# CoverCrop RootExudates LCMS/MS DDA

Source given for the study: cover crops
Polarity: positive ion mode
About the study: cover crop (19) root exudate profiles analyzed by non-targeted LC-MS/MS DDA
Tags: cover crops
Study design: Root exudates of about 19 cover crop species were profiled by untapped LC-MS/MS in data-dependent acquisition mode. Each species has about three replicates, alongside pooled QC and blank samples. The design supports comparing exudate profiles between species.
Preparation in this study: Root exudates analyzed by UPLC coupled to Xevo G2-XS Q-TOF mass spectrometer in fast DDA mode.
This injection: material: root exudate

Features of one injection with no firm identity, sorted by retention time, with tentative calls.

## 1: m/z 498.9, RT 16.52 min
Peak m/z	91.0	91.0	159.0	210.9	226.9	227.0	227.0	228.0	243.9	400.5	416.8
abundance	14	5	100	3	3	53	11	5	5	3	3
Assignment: Likely inorganic or metal-containing ion. (p = 0.80)

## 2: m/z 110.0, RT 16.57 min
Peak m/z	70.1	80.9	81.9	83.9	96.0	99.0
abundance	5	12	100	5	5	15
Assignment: Likely inorganic or metal-containing ion. (p = 0.65)

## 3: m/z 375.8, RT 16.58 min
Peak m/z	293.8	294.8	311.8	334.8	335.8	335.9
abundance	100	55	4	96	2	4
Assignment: Likely inorganic or metal-containing ion. (p = 0.80)

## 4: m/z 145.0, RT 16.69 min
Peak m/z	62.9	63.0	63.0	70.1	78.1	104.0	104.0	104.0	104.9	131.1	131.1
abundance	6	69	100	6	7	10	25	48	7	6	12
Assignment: Likely inorganic or metal-containing ion. This scan alone may not settle the call. (p = 0.78)

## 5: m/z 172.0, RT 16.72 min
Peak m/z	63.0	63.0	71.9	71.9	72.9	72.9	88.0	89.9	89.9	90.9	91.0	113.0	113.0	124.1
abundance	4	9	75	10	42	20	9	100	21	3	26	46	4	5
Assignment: Likely inorganic or metal-containing ion. (p = 0.80)

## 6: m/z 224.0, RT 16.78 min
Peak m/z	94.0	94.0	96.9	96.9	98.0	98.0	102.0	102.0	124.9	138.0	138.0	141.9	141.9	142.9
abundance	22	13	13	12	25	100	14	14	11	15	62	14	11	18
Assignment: Likely inorganic or metal-containing ion. (p = 0.80)

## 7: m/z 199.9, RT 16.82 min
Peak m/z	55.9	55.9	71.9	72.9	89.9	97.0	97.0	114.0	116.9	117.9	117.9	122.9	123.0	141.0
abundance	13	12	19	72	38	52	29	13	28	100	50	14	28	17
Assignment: Likely inorganic or metal-containing ion. This scan alone may not settle the call. (p = 0.78)

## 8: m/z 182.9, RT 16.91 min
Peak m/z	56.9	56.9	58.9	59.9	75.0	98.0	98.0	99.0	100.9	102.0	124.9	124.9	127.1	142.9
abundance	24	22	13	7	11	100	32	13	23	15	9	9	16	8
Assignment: Likely inorganic or metal-containing ion. (p = 0.80)

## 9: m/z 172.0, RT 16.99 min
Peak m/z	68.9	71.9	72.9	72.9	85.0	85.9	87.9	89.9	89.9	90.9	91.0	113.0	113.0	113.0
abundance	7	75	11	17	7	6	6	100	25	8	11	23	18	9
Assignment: Likely inorganic or metal-containing ion. (p = 0.80)

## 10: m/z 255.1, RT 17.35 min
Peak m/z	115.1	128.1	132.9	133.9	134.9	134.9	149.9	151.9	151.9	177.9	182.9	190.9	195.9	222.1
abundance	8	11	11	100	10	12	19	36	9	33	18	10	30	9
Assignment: Likely inorganic or metal-containing ion. (p = 0.65)

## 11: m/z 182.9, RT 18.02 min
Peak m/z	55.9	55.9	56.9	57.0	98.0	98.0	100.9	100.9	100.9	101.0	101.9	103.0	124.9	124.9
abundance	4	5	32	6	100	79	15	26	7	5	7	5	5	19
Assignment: Likely inorganic or metal-containing ion. (p = 0.80)

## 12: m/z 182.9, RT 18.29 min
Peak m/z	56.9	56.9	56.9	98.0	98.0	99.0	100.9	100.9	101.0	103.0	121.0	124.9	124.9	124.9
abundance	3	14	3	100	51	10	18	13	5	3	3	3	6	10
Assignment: Likely inorganic or metal-containing ion. (p = 0.80)

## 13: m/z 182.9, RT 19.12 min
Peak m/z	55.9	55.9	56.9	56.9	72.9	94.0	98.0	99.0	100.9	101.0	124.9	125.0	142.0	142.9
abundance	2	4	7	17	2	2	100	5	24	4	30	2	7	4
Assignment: Likely inorganic or metal-containing ion. (p = 0.80)

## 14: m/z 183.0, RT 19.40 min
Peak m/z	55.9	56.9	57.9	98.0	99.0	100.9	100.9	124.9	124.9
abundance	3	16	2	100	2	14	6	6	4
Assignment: Likely inorganic or metal-containing ion. (p = 0.80)

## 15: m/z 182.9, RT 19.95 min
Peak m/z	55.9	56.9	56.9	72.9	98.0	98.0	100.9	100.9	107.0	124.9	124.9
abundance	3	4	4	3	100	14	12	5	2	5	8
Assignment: Likely inorganic or metal-containing ion. (p = 0.80)
